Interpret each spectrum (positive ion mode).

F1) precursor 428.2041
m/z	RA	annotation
64.9775	4
86.0963	11	C5H12N+
96.9254	3
104.1069	77	C5H14NO+
105.1102	3
184.0731	100	C5H15NO4P+
261.0273	6
410.1932	4
428.2043	3	precursor
What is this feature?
Probably LPC 9:1;O2, C17H34NO9P, as [M+H]+. (p = 0.76). Eluted at 2.2 min.

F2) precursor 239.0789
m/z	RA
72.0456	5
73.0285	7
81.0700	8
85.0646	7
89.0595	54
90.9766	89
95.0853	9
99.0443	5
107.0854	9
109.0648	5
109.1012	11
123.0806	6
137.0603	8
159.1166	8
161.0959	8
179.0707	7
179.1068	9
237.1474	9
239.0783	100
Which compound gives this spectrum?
Fragments with one fitting formula: 137.0603 C8H9O2+, 123.0806 C8H11O+, 109.0648 C7H9O+, 107.0854 C8H11+, 99.0443 C5H7O2+, 89.0595 C4H9O2+, 81.0700 C6H9+, 73.0285 C3H5O2+. Often a marker: 89.0595 (polyethylene glycol unit); isomers are possible. Formula: undetermined. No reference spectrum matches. Eluted at 3.0 min.

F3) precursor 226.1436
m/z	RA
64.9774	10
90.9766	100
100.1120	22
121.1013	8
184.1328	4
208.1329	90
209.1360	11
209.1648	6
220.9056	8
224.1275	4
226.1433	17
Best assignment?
Ion formula probably C12H20NO3+. Eluted at 2.8 min.

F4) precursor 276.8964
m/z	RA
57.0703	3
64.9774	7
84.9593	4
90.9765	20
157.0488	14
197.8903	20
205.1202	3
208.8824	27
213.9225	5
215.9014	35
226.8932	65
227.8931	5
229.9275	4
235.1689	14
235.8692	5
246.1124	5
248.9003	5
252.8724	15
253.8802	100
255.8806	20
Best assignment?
Likely inorganic or metal-containing ion. (p = 0.80). Eluted at 2.3 min.

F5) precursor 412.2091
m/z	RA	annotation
86.0963	12	C5H12N+
90.9766	5
104.1069	79	C5H14NO+
184.0732	100	C5H15NO4P+
229.1419	5
412.2082	5	precursor
What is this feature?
Tentatively the lipid LPC 9:1;O (C17H34NO8P, [M+H]+). (p = 0.74). Eluted at 2.6 min.

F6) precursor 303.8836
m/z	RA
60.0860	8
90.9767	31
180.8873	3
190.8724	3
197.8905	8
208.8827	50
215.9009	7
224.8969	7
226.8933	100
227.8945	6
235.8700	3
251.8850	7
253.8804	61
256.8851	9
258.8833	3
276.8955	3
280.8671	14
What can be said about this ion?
Likely inorganic or metal-containing ion. (p = 0.80). Eluted at 2.0 min.

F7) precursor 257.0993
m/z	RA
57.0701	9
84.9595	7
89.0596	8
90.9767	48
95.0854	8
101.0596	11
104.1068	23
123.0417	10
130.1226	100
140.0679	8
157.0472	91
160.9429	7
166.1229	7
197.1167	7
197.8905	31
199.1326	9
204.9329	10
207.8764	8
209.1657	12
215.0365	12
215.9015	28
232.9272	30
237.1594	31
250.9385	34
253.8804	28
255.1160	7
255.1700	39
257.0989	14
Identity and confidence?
Fragments with one fitting formula: 104.1068 C5H14NO+, 101.0596 C5H9O2+, 95.0854 C7H11+, 89.0596 C4H9O2+, 57.0701 C4H9+. Often a marker: 104.1068 (choline); isomers are possible. Formula: undetermined. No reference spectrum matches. Eluted at 2.9 min.

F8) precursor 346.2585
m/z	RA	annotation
53.0697	4
59.9126	32
64.9775	42
80.9477	9
81.0702	7	C6H9+
86.0964	35	C5H12N+
90.9763	23
95.0490	6	C6H7O+
96.9251	5
111.9568	5
131.0346	4	C5H7O4+
132.1140	4
153.1268	32	C10H17O+
158.1054	5
158.1169	38	C8H16NO2+
163.1108	5	C11H15O+
170.1529	5	C10H20NO+
199.1698	8	C12H23O2+
210.9073	5
225.1482	35
270.2056	85	C15H28NO3+ (loss of C3H8O2)
271.2101	9
310.2371	42	C18H32NO3+ (loss of 2 H2O)
320.8296	6
328.2473	100	C18H34NO4+ (loss of H2O)
329.2506	24
Which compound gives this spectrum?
Likely formula C18H35NO5 ([M+H]+, ion C18H36NO5+). (p = 0.85). Eluted at 2.9 min.
Ranked candidates for C18H35NO5 [M+H]+: CC1CCCC(C)(O)CCCN(C)C(C)C(O)C(C)(O)COC1=O 5%; CC1CNC(C)C(O)C(C)(O)COC(=O)C(C)CCCC(C)(O)C1 3%; CCC1OC(=O)C(C)CCCC(C)(O)CCCNC(C)C(O)C1O 3%; other 89%

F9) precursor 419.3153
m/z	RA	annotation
50.0623	4
57.0701	28	C4H9+
64.9775	7
70.9903	4
71.0856	93	C5H11+
72.0887	7
85.1012	48	C6H13+
90.9764	10
91.0408	4
93.9584	4
96.0580	4
140.1721	4
149.0231	100	C8H5O3+
150.0268	6
204.1940	5
248.8970	4
286.0244	6
379.8634	4
404.7053	5
Which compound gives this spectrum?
Ion formula probably C26H43O4+. The call may need more than this one scan. (p = 0.76). Eluted at 2.8 min.

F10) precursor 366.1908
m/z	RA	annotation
59.9542	20
64.9774	8
67.0543	7	C5H7+
71.0493	5	C4H7O+
81.0698	46	C6H9+
90.9766	88
95.0490	38	C6H7O+
126.0551	6	C6H8NO2+
135.1168	8	C10H15+
145.1004	5	C11H13+
150.0545	6	C8H8NO2+
163.1108	16	C11H15O+
168.0656	37	C8H10NO3+
175.1116	8	C12H15O+
184.0744	6
185.0420	51
203.0525	100
208.0965	30	C11H14NO3+
236.1277	73	C13H18NO3+
237.1320	5
250.1066	37	C13H16NO4+
260.1643	9	C16H22NO2+
268.1166	11	C13H18NO5+ (loss of C6H10O)
288.1592	6	C17H22NO3+ (loss of C2H6O3)
295.3170	5
304.1530	10	C17H22NO4+ (loss of C2H6O2)
320.1853	8	C18H26NO4+ (loss of CH2O2)
330.1685	20	C19H24NO4+ (loss of 2 H2O)
Identity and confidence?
Ion formula probably C19H28NO6+. (p = 0.55). Eluted at 2.9 min.
Ranked candidates for C19H27NO6 [M+H]+: CC(=O)NC1C(Oc2cc(C)ccc2C)OC2COC(C)(C)OC2C1O 10%; other 90%

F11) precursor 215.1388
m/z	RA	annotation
53.0389	4	C4H5+
57.0701	4	C4H9+
61.0399	46
70.0652	3	C4H8N+
71.0127	10	C3H3O2+
72.0809	5	C4H10N+
80.9478	8
84.9596	17
85.0397	12	C3H5N2O+
95.0490	13	C6H7O+
95.0855	20	C7H11+
99.0440	4	C5H7O2+
109.1010	12	C8H13+
126.1276	3	C8H16N+ (loss of C2H3NO3)
137.0956	3	C9H13O+ (loss of CH6N2O2)
141.0003	74
142.0036	3
154.1227	23	C9H16NO+ (loss of CH3NO2)
155.1065	82	C9H15O2+ (loss of CH4N2O)
156.1102	4
158.0268	40
158.9275	4
174.0536	27
176.9381	12
194.9485	4
204.9330	8
213.1489	14
215.1391	100	precursor
What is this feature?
Ion formula probably C10H19N2O3+. (p = 0.84). Eluted at 2.7 min.
Ranked candidates for C10H18N2O3 [M+H]+: Dethiobiotin, CC1NC(=O)NC1CCCCCC(=O)O 22%; other 78%

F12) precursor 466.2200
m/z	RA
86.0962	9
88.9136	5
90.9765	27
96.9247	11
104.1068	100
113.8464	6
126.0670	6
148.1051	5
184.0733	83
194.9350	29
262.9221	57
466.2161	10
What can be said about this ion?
Fragments with one fitting formula: 104.1068 C5H14NO+, 86.0962 C5H12N+. Often a marker: 104.1068 (choline); isomers are possible. Formula: undetermined. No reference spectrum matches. Eluted at 3.1 min.

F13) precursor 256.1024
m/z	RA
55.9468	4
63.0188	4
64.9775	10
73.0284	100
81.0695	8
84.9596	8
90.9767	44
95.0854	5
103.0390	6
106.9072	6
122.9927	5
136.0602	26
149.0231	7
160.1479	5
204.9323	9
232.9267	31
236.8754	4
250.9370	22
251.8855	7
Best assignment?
Fragments with one fitting formula: 103.0390 C4H7O3+, 73.0284 C3H5O2+. Formula: undetermined. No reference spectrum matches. Eluted at 2.6 min.

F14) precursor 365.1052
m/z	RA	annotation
64.9775	3
71.0490	1	C4H7O+
72.8960	1
81.0698	15	C6H9+
90.9766	17
95.0489	11	C6H7O+
126.0547	1
150.0550	2
163.1107	2
168.0649	8
175.1115	2
185.0419	17	C6H10NaO5+
203.0520	26	C6H12NaO6+
208.0959	5
218.1163	1
232.0980	1
232.8514	1
236.1275	20
250.1077	10
254.1382	2
260.1637	2
268.1156	3
284.1621	2
288.1574	2
306.0854	1
320.1849	3
330.1701	6
365.1048	100	precursor
Which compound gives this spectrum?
Ion formula probably C12H22NaO11+. (p = 0.84). Eluted at 2.9 min.

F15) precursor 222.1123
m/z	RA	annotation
58.0654	53	C3H8N+
59.0494	4
59.0733	4
73.0283	23	C3H5O2+
84.9597	6
85.0280	3
90.9767	100
91.0537	3
95.0488	3
107.0855	4
109.1013	5	C8H13+
119.0491	48	C8H7O+
119.0854	3
153.9591	4
155.9748	21
156.9821	11
161.0959	6	C11H13O+ (loss of CH3NO2)
161.1321	4
163.0386	18	C9H7O3+ (loss of C3H9N)
163.0750	6	C10H11O2+ (loss of C2H5NO)
163.1121	5	C11H15O+ (loss of CHNO2)
165.0545	5	C9H9O3+ (loss of C3H7N)
174.9933	4
177.9565	12
178.1225	49	C11H16NO+ (loss of CO2)
200.9723	15
205.1216	4
222.1119	100	precursor
What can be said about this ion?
Ion formula probably C12H16NO3+. (p = 0.61). Eluted at 2.3 min.

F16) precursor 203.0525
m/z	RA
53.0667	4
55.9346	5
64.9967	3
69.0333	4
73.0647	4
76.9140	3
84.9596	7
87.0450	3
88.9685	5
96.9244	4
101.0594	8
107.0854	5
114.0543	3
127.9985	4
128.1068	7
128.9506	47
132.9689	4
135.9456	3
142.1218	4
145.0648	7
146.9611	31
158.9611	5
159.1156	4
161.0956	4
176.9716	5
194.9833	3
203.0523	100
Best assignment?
Fragments with one fitting formula: 73.0647 C4H9O+. Formula: undetermined. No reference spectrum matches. Eluted at 2.6 min.

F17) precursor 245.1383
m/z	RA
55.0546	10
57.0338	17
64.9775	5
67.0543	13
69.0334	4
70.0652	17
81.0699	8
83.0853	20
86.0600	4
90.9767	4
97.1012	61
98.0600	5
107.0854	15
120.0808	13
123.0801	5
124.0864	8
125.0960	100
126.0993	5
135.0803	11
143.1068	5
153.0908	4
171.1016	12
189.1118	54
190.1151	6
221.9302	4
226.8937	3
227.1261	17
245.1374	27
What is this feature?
Mass differences fit C6H10O5 to 83.0853. Fragments with one fitting formula: 171.1016 C9H15O3+, 125.0960 C8H13O+, 124.0864 C6H10N3+, 120.0808 C8H10N+, 107.0854 C8H11+, 98.0600 C5H8NO+, 97.1012 C7H13+, 83.0853 C6H11+, 81.0699 C6H9+, 70.0652 C4H8N+, 67.0543 C5H7+, 57.0338 C3H5O+, 55.0546 C4H7+. Often a marker: 70.0652 (proline immonium); isomers are possible. Formula: undetermined. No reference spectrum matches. Eluted at 3.2 min.

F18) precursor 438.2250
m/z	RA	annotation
86.0963	15	C5H12N+
90.9766	11
104.1069	95	C5H14NO+
184.0731	100	C5H15NO4P+
What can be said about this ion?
Likely formula C19H36NO8P ([M+H]+, ion C19H37NO8P+). Class: Glycerophospholipids. (p = 0.83). Eluted at 3.2 min.

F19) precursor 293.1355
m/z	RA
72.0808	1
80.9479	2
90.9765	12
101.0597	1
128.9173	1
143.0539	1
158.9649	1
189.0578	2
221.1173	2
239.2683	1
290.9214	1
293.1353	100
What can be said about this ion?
Composition C14H22NaO5+; not identified further. This ion alone may not settle the call. Eluted at 3.0 min.

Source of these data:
Listed for the study as a whole: Aspergillus, Cladosporium
Instrument: Q Exactive Plus
Preparation in this study: Fungal cultures extracted with chloroform:methanol; LC-MS/MS on a Q Exactive Plus.
Sample metadata: method: Q Exactive Plus; extract: chloroform:methanol
Title: Molecular Networking of coculture Aspergillus spp. NCA257, NCA276 and Cladosporium sp. NCA273
Keywords: metabolomics
MassIVE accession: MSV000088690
